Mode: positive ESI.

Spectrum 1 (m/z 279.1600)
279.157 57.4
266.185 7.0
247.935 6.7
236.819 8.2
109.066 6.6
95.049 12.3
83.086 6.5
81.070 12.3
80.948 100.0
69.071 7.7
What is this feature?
Fragments with one fitting formula: 95.049 C6H7O+, 83.086 C6H11+, 81.070 C6H9+, 69.071 C5H9+. Retention time: 261 s.

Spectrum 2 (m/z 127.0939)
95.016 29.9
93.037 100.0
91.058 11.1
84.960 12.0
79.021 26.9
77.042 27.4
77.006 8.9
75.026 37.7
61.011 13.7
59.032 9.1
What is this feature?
No annotation. Retention time: 242 s.

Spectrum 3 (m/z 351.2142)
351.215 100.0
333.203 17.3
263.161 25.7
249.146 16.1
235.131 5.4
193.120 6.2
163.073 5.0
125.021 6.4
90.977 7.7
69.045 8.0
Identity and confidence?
Ion formula probably C18H32NaO5+. This scan alone may not settle the call. Retention time: 291 s.
Annotated peaks: m/z 351.215 C18H32NaO5+ precursor | m/z 333.203 C18H30NaO4+ (H2O lost) | m/z 263.161 C14H24NaO3+ (C4H8O2 lost) | m/z 249.146 C13H22NaO3+ | m/z 235.131 C12H20NaO3+ | m/z 193.120 C10H18NaO2+ | m/z 163.073 C8H12NaO2+ | m/z 125.021 C4H6NaO3+

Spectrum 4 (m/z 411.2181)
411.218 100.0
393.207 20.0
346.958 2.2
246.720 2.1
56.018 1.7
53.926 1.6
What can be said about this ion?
Ion formula probably C26H27N4O+. Retention time: 257 s.
Annotated peaks: m/z 411.218 C26H27N4O+ precursor | m/z 393.207 C26H25N4+ (H2O lost)

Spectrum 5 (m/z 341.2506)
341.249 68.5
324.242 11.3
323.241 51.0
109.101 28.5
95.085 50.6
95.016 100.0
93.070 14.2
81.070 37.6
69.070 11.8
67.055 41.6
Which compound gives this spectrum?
Formula candidates: C20H37O2S+ (86% of fragment height). Under C20H37O2S+: assigned ions: 323.241 C20H35OS+, 109.101 C8H13+, 95.085 C7H11+, 95.016 C2H7O2S+, 93.070 C7H9+, 81.070 C6H9+, 69.070 C5H9+, 67.055 C5H7+. Mass differences fit H2O to 323.241. Retention time: 270 s.

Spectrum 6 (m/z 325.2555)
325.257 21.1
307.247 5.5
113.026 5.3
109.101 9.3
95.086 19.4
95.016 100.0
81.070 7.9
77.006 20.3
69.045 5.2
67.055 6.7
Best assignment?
Fragments with one fitting formula: 109.101 C8H13+, 95.086 C7H11+, 81.070 C6H9+, 69.045 C3H5N2+, 67.055 C5H7+. Retention time: 273 s.

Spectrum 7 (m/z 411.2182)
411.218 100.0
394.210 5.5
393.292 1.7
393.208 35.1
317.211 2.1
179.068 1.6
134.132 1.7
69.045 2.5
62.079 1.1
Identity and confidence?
Ion formula probably C25H31O5+. Possibly formed in the source. Retention time: 277 s.
Annotated peaks: m/z 411.218 C25H31O5+ precursor | m/z 393.208 C25H29O4+ (H2O lost)

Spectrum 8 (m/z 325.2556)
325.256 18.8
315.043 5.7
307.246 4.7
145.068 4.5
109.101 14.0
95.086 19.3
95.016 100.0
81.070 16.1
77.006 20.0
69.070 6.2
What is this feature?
Fragments with one fitting formula: 109.101 C8H13+, 95.086 C7H11+, 81.070 C6H9+, 69.070 C5H9+. Retention time: 283 s.

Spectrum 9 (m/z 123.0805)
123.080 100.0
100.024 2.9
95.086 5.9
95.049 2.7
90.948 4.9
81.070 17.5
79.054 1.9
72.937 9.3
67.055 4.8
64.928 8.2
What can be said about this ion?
Ion C8H11O+, likely [M+H]+ of C8H10O; structure open. Retention time: 232 s.
Possible structures for C8H10O [M+H]+ (probability): 0.05 2-Methylbenzyl alcohol, Cc1ccccc1CO | 0.04 3-methylbenzyl alcohol, Cc1cccc(CO)c1 | 0.04 4-Ethylphenol, CCc1ccc(O)cc1 | 0.04 1-Phenylethanol, CC(O)c1ccccc1 | 0.03 4-Methylbenzyl alcohol, Cc1ccc(CO)cc1 | 0.80 other
Annotated peaks: m/z 123.080 C8H11O+ precursor | m/z 95.086 C7H11+ (CO lost) | m/z 95.049 C6H7O+ (C2H4 lost) | m/z 81.070 C6H9+ (C2H2O lost) | m/z 79.054 C6H7+ (C2H4O lost) | m/z 67.055 C5H7+ (C3H4O lost)

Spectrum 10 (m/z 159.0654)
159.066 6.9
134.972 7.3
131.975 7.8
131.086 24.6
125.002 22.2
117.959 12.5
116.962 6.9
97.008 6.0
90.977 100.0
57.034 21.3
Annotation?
Likely inorganic or metal-containing ion. This scan alone may not settle the call. Retention time: 260 s.

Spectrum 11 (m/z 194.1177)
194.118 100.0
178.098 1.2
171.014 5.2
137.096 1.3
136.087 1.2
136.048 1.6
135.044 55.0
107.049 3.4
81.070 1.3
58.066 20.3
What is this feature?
[M]+ of C11H16NO2; best candidate, uncertain: (4-carboxyphenyl)methyl-trimethylazanium, C[N+](C)(C)Cc1ccc(C(=O)O)cc1. Retention time: 265 s.
Possible structures for C11H16NO2 [M]+ (probability): 0.57 (4-carboxyphenyl)methyl-trimethylazanium, C[N+](C)(C)Cc1ccc(C(=O)O)cc1 | 0.06 (3-carboxyphenyl)methyl-trimethylazanium, C[N+](C)(C)Cc1cccc(C(=O)O)c1 | 0.37 other
Annotated peaks: m/z 194.118 C11H16NO2+ precursor | m/z 135.044 C8H7O2+ (C3H9N lost) | m/z 107.049 C7H7O+ (C4H9NO lost) | m/z 58.066 C3H8N+

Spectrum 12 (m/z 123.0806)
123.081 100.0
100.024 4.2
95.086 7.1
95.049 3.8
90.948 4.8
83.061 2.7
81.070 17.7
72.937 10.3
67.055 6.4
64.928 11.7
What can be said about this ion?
Composition C8H11O+; not identified further. Possibly formed in the source. Retention time: 243 s.

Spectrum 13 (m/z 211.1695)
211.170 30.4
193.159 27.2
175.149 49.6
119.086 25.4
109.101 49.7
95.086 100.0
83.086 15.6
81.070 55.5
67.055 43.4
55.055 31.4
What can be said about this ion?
Likely the lipid FA 13:1;O (C13H24O3, [M+H-H2O]+). Retention time: 282 s.
Annotated peaks: m/z 211.170 C13H23O2+ precursor | m/z 193.159 C13H21O+ (H2O lost) | m/z 175.149 C13H19+ (2 H2O lost) | m/z 109.101 C8H13+ | m/z 95.086 C7H11+ | m/z 83.086 C6H11+ | m/z 81.070 C6H9+ | m/z 67.055 C5H7+ | m/z 55.055 C4H7+

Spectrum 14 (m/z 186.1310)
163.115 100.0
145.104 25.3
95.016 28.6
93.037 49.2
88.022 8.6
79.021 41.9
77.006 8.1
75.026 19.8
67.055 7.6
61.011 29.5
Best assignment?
Fragments with one fitting formula: 67.055 C5H7+. Retention time: 263 s.

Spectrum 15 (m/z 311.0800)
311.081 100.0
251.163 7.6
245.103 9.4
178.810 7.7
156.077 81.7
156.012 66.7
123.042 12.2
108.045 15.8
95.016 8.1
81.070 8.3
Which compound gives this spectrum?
[M+H]+ of C12H14N4O4S, probably Sulfadimethoxine, COc1cc(NS(=O)(=O)c2ccc(N)cc2)nc(OC)n1. Retention time: 236 s.
Possible structures for C12H14N4O4S [M+H]+ (probability): 0.79 Sulfadimethoxine, COc1cc(NS(=O)(=O)c2ccc(N)cc2)nc(OC)n1 | 0.07 Sulfadoxine, COc1ncnc(NS(=O)(=O)c2ccc(N)cc2)c1OC | 0.06 sulphamoprine, COc1cc(OC)nc(NS(=O)(=O)c2ccc(N)cc2)n1 | 0.08 other
Annotated peaks: m/z 311.081 C12H15N4O4S+ precursor | m/z 245.103 C12H13N4O2+ (H2O2S lost) | m/z 156.077 C6H10N3O2+ (*Nc1cc(OC)nc(OC)n1) | m/z 156.012 C6H6NO2S+ (*S(=O)(=O)c1ccc(N)cc1) | m/z 123.042 C5H5N3O+• | m/z 108.045 C6H6NO+ | m/z 95.016 C2H7O2S+ | m/z 81.070 C6H9+

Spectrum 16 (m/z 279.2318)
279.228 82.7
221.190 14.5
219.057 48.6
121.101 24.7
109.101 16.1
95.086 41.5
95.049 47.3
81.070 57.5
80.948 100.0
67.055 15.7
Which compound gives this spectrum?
Composition C18H31O2+; not identified further. Retention time: 298 s.
Annotated peaks: m/z 221.190 C15H25O+ (C3H6O lost) | m/z 121.101 C9H13+ | m/z 109.101 C8H13+ | m/z 95.086 C7H11+ | m/z 95.049 C6H7O+ | m/z 81.070 C6H9+ | m/z 67.055 C5H7+

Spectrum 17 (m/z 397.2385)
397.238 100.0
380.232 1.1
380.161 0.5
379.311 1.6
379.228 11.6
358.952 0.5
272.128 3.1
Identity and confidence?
Formula candidates: C25H33O4+ (38% of fragment height). The first would be C25H32O4 as [M+H]+. Mass differences fit H2O to 379.228. Retention time: 272 s.

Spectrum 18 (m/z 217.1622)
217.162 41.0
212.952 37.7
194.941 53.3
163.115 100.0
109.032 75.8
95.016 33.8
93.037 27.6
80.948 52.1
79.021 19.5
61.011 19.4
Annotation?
No annotation. Retention time: 246 s.

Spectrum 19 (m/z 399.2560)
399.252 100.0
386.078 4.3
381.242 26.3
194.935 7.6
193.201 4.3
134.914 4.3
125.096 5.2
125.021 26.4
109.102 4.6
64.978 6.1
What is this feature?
Fragments with one fitting formula: 125.096 C8H13O+, 109.102 C8H13+. Retention time: 304 s.

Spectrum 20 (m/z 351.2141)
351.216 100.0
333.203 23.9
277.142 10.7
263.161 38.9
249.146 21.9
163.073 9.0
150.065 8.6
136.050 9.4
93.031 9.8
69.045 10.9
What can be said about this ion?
Formula candidates: C16H27N6O3+ (83% of fragment height); C18H32NaO5+ (79% of fragment height). The first would be C16H26N6O3 as [M+H]+. Under C16H27N6O3+: fragments: 333.203 C16H25N6O2+, 277.142 C12H17N6O2+, 263.161 C12H19N6O+, 249.146 C11H17N6O+, 163.073 C6H7N6+, 136.050 C6H6N3O+, 69.045 C3H5N2+. Mass differences fit H2O to 333.203. Retention time: 302 s.

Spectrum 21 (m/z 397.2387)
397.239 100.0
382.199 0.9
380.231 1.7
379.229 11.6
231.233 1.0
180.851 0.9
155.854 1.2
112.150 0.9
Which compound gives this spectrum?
Formula candidates: C23H30FN4O+ (35% of fragment height). Mass differences fit H2O to 379.229. Retention time: 262 s.

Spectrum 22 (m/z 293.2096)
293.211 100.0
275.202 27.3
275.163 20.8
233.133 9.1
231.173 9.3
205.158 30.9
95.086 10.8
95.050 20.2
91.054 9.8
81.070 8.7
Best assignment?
Ion formula probably C18H29O3+. This scan alone may not settle the call. Retention time: 275 s.
Annotated peaks: m/z 293.211 C18H29O3+ precursor | m/z 275.202 C18H27O2+ (H2O lost) | m/z 95.086 C7H11+ | m/z 95.050 C6H7O+ | m/z 91.054 C7H7+ | m/z 81.070 C6H9+

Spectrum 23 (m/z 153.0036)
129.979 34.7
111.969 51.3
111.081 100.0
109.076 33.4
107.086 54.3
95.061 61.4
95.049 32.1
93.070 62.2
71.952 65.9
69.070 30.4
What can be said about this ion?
Unknown. Retention time: 244 s.

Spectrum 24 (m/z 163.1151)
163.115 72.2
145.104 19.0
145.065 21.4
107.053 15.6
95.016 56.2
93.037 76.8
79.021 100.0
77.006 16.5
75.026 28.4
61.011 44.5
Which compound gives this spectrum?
Ion C8H19OS+, likely [M+H]+ of C8H18OS; structure open. Retention time: 242 s.
Annotated peaks: m/z 163.115 C8H19OS+ precursor | m/z 145.104 C8H17S+ (H2O lost) | m/z 107.053 C4H11OS+ (C4H8 lost) | m/z 93.037 C3H9OS+ (C5H10 lost) | m/z 79.021 C2H7OS+ (C6H12 lost) | m/z 77.006 C2H5OS+ (C6H14 lost) | m/z 75.026 C3H7S+ (C5H12O lost) | m/z 61.011 C2H5S+

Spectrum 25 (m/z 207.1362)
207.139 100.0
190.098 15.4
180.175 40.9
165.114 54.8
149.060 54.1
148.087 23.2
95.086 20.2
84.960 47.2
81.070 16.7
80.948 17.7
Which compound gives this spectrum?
Fragments with one fitting formula: 165.114 C8H13N4+, 95.086 C7H11+, 81.070 C6H9+. Retention time: 264 s.

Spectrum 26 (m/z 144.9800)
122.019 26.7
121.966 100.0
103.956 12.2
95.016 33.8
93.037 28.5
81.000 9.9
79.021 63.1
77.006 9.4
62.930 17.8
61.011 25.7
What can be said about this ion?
Likely inorganic or metal-containing ion. This scan alone may not settle the call. Retention time: 245 s.

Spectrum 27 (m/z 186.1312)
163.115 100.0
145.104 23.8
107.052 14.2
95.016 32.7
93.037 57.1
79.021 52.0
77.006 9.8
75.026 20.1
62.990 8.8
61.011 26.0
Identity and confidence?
Ion formula probably C10H20NS+. This scan alone may not settle the call. Much of the strong signal is not assigned to this ion. Retention time: 252 s.

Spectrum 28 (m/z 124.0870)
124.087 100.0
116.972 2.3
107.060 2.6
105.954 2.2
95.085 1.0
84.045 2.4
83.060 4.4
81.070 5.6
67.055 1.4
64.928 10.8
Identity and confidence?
Composition C6H10N3+; not identified further. Retention time: 297 s.

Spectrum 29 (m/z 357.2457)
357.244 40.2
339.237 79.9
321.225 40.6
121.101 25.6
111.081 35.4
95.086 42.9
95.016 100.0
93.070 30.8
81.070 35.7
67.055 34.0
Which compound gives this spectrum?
Formula candidates: C20H37O3S+ (95% of fragment height). Under C20H37O3S+: fragments: 339.237 C20H35O2S+, 321.225 C20H33OS+, 121.101 C9H13+, 111.081 C7H11O+, 95.086 C7H11+, 95.016 C2H7O2S+, 93.070 C7H9+, 81.070 C6H9+, 67.055 C5H7+. Mass differences fit 2 H2O to 321.225. Retention time: 279 s.

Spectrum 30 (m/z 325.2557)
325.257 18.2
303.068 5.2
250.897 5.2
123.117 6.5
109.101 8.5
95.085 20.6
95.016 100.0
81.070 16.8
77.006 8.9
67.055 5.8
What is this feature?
Fragments with one fitting formula: 123.117 C9H15+, 109.101 C8H13+, 95.085 C7H11+, 81.070 C6H9+, 67.055 C5H7+. Retention time: 256 s.

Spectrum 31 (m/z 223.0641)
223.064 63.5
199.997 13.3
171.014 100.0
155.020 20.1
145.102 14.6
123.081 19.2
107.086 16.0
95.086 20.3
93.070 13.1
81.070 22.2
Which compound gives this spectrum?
Fragments with one fitting formula: 107.086 C8H11+, 95.086 C7H11+, 93.070 C7H9+, 81.070 C6H9+. Retention time: 251 s.

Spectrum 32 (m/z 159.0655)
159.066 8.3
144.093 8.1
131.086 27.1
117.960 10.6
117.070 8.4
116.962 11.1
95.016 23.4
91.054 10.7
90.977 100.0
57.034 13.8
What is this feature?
Ion formula probably C7H11O4+. This scan alone may not settle the call. Retention time: 249 s.

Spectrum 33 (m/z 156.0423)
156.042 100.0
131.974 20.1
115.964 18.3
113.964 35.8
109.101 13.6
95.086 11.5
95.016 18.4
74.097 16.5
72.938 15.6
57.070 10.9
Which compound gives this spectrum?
Unassigned. Retention time: 242 s.

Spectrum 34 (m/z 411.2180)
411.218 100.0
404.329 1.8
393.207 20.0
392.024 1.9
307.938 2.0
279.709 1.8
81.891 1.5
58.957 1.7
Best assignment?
Formula candidates: C25H31O5+ (36% of fragment height); C26H27N4O+ (36% of fragment height). The first would be C25H30O5 as [M+H]+. Mass differences fit H2O to 393.207. Retention time: 234 s.

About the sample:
Organism or sample type: Rattus
Instrument: Q Exactive
Preparation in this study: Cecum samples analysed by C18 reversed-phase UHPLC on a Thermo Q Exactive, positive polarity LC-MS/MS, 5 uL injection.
Run type: standard
Method: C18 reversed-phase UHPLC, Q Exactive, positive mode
Material: standard mix
Study: SEED - Rat Cecum
Keywords: SEED, CMI, rat, cecum
Accession: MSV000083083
